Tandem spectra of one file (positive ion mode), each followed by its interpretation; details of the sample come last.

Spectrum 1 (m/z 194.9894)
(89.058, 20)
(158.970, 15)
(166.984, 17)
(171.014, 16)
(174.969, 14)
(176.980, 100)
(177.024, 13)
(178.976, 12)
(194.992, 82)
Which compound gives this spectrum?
Best ion formula, uncertain: C6H4NaO6+. This scan alone may not settle the call. Observed at 1.6 min.
Ranked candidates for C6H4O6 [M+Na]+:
- Tetrahydroxyquinone, O=C1C(O)=C(O)C(=O)C(O)=C1O: 0.11
- 3,5-dihydroxy-4-oxo-4H-pyran-2-carboxylic acid, O=C(O)c1occ(O)c(=O)c1O: 0.05
- none of these: 0.84

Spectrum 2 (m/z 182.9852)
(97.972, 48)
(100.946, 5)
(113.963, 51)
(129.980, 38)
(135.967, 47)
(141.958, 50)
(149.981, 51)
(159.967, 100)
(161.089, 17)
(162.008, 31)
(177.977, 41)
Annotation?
Likely inorganic or metal-containing ion. This scan alone may not settle the call. Observed at 1.6 min.

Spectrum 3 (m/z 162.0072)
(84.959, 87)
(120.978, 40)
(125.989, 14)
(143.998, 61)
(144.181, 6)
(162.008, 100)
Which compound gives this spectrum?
Likely inorganic or metal-containing ion. Observed at 1.6 min.

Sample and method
MS platform: maXis
Sample metadata: method: C18 reverse phase, ESI positive, maXis; run type: blank
Data set: Shiseido skin samples
Accession: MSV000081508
